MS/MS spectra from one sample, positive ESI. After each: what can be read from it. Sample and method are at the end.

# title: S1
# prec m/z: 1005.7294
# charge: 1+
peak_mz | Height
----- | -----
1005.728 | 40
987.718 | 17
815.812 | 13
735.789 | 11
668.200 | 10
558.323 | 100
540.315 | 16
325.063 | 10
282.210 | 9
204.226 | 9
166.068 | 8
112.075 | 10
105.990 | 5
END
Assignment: Losses from the precursor: H2O to 987.718. Low-mass fragments fit 112.075 C6H10NO+. No confident formula. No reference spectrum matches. Retention time: 310 s. Energy setting: 35.

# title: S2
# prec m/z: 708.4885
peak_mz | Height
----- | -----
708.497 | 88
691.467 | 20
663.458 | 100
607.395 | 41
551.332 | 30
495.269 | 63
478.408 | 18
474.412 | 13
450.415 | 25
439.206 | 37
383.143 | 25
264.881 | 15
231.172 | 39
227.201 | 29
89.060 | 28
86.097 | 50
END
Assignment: Low-mass fragments fit 89.060 C4H9O2+, 86.097 C5H12N+. Commonly read as 89.060 (polyethylene glycol unit), 86.097 (leucine or isoleucine immonium), though other structures fit. No confident formula. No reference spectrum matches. Retention time: 310 s. Energy setting: 35.

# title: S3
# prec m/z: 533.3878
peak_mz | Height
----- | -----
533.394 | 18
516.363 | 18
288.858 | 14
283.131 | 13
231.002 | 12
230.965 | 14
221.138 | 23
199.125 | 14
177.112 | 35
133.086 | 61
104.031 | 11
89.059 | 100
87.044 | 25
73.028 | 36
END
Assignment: Low-mass fragments fit 89.059 C4H9O2+, 87.044 C4H7O2+, 73.028 C3H5O2+. Commonly read as 89.059 (polyethylene glycol unit), though other structures fit. No confident formula. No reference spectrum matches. The spectrum may be mixed. Retention time: 311 s. Energy setting: 35.

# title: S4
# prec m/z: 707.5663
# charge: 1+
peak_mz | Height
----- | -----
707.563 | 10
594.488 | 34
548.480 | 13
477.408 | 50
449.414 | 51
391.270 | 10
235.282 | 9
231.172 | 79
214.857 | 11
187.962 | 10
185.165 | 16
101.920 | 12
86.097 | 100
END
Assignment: Best ion formula, uncertain: C40H75N4O6+. Another ion of the same compound would help confirm this. Retention time: 311 s. Energy setting: 35.
Peaks:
- 86.097 = C5H12N+
- 231.172 = C14H21N3+•
- 391.270 = C21H35N4O3+
- 548.480 = C38H62NO+
- 594.488 = C39H64NO3+
- 707.563 = C40H75N4O6+ (precursor)

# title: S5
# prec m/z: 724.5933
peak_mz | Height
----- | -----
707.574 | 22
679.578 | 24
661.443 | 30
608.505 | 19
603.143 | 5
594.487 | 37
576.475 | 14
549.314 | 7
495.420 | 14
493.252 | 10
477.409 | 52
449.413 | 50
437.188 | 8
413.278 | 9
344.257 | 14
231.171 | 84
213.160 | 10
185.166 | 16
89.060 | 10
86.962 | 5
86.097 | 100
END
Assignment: Likely formula C40H74N4O6 ([M+NH4]+, ion C40H78N5O6+). Retention time: 311 s. Energy setting: 35.
Peaks:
- 86.097 = C5H12N+
- 213.160 = C11H21N2O2+
- 231.171 = C14H21N3+•
- 344.257 = C22H34NO2+
Possible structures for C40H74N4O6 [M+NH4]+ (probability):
- CC(C)CCCCCCCCCCCC1CC(=O)NC(CC(C)C)C(=O)NC(CC(C)C)C(=O)NC(CC(C)C)C(=O)NC(C(C)C)C(=O)O1 (in silico), p=7%
- CCCCCCCCCCCCCCC1CC(=O)NC(CC(C)C)C(=O)NC(CC(C)C)C(=O)NC(CC(C)C)C(=O)NC(C(C)C)C(=O)O1 (in silico), p=3%
- none of these, p=90%

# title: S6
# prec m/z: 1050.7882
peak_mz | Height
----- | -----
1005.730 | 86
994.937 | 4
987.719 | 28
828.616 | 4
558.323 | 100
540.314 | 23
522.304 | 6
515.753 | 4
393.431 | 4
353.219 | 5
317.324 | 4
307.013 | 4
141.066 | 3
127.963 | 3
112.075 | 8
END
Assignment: Losses from the precursor: C2H7N to 1005.730. Low-mass fragments fit 112.075 C6H10NO+. No confident formula. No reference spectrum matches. Retention time: 312 s. Energy setting: 35.

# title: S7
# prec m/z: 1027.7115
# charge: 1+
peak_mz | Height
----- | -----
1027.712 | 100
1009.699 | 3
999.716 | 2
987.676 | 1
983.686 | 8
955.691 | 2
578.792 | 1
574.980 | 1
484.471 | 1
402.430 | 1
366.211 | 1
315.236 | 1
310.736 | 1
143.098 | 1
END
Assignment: Losses from the precursor: H2O to 1009.699, CO to 999.716. No confident formula. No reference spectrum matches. Retention time: 312 s. Energy setting: 35.

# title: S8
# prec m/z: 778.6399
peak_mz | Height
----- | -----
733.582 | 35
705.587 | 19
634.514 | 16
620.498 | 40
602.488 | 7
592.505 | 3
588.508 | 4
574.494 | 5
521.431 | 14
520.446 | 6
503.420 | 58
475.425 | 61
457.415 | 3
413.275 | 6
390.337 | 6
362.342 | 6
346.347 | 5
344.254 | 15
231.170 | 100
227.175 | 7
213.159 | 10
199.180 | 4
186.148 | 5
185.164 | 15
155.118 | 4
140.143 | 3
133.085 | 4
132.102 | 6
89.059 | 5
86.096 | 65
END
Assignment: Losses from the precursor: C2H7N to 733.582. Low-mass fragments fit 132.102 C6H14NO2+, 86.096 C5H12N+. Commonly read as 86.096 (leucine or isoleucine immonium), though other structures fit. No confident formula. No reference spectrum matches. Retention time: 312 s. Energy setting: 35.

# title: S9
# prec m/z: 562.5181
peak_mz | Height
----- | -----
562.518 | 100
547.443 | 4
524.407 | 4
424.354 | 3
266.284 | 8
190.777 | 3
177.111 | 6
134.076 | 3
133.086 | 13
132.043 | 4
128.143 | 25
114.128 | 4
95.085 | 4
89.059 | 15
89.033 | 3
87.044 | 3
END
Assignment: Ion formula C36H68NO3+; adduct and structure open. This scan alone may not settle the call. The spectrum may be mixed. Retention time: 313 s. Energy setting: 35.
Peaks:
- 87.044 = C4H7O2+
- 95.085 = C7H11+
- 114.128 = C7H16N+
- 128.143 = C8H18N+
- 266.284 = C18H36N+
- 562.518 = C36H68NO3+ (precursor)

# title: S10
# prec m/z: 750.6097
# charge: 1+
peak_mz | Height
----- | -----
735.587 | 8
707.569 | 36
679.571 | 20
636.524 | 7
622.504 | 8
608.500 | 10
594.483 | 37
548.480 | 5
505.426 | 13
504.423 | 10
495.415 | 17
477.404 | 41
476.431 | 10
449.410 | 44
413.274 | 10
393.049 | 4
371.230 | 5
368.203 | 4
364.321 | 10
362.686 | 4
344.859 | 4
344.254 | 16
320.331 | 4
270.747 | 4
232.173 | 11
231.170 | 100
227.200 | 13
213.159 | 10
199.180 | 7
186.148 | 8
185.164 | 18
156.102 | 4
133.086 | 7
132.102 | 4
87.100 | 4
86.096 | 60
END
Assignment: Low-mass fragments fit 86.096 C5H12N+. Commonly read as 86.096 (leucine or isoleucine immonium), though other structures fit. No confident formula. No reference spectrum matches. Retention time: 313 s. Energy setting: 35.

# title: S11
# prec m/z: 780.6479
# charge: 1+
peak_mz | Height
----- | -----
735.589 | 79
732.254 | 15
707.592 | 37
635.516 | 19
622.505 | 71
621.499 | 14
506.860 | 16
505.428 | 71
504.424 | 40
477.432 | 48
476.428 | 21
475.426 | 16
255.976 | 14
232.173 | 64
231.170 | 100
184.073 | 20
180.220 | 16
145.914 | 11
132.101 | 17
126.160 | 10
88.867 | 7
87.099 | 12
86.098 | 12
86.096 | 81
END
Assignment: Losses from the precursor: C2H7N to 735.589. Low-mass fragments fit 132.101 C6H14NO2+, 86.096 C5H12N+. No confident formula. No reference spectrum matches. Retention time: 313 s. Energy setting: 35.

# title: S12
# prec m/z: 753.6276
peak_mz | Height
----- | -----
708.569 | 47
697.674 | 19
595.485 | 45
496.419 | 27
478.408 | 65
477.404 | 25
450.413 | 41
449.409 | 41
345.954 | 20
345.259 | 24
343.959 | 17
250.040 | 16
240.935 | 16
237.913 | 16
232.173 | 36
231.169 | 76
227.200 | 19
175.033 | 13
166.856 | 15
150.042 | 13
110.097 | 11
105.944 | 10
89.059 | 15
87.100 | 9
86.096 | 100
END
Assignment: Losses from the precursor: C2H7N to 708.569. Low-mass fragments fit 110.097 C7H12N+, 89.059 C4H9O2+, 86.096 C5H12N+. Commonly read as 89.059 (polyethylene glycol unit), 86.096 (leucine or isoleucine immonium), though other structures fit. No confident formula. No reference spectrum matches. Retention time: 313 s. Energy setting: 35.

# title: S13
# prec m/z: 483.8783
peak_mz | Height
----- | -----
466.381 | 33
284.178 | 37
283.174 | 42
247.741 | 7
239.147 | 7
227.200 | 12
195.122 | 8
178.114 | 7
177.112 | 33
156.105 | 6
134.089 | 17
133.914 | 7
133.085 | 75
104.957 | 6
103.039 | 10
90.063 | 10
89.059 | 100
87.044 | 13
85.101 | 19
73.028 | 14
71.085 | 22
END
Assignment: Low-mass fragments fit 103.039 C4H7O3+, 89.059 C4H9O2+, 87.044 C4H7O2+, 85.101 C6H13+, 73.028 C3H5O2+, 71.085 C5H11+. Commonly read as 89.059 (polyethylene glycol unit), though other structures fit. No confident formula. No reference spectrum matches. The spectrum may be mixed. Retention time: 314 s. Energy setting: 35.

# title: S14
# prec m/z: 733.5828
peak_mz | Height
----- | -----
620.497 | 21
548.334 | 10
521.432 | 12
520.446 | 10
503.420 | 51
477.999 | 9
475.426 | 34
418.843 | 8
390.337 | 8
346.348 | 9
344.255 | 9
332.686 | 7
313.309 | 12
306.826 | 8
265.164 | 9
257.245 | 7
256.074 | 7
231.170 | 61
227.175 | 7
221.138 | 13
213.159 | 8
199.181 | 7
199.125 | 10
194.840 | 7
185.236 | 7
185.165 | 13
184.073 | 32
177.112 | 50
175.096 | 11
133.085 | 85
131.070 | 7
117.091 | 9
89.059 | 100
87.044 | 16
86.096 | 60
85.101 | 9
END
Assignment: Low-mass fragments fit 131.070 C6H11O3+, 117.091 C6H13O2+, 89.059 C4H9O2+, 87.044 C4H7O2+, 86.096 C5H12N+, 85.101 C6H13+. Commonly read as 89.059 (polyethylene glycol unit), though other structures fit. No confident formula. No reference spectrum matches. The spectrum may be mixed. Retention time: 314 s. Energy setting: 35.

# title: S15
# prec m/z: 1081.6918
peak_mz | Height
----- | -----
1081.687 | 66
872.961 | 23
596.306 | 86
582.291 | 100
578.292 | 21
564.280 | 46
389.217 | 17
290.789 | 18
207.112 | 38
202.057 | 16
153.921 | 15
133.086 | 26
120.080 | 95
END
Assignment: Low-mass fragments fit 120.080 C8H10N+. Commonly read as 120.080 (phenylalanine immonium), though other structures fit. No confident formula. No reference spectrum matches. The spectrum may be mixed. Retention time: 314 s. Energy setting: 35.

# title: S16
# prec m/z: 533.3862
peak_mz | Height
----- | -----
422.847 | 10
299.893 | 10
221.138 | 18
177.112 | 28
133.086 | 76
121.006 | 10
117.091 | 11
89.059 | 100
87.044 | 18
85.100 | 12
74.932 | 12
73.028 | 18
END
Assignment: Low-mass fragments fit 117.091 C6H13O2+, 89.059 C4H9O2+, 87.044 C4H7O2+, 85.100 C6H13+, 73.028 C3H5O2+. Commonly read as 89.059 (polyethylene glycol unit), though other structures fit. No confident formula. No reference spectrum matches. The spectrum may be mixed. Retention time: 314 s. Energy setting: 35.

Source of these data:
Organism: Homo sapiens
Acquired on: Obitrap ID-X Tribrid
Clinical group: deceased body donor
Time: 219 days post-mortem
Material: tibial bone
Method: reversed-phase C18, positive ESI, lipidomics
Decomposition stage: Skeletonised
Project: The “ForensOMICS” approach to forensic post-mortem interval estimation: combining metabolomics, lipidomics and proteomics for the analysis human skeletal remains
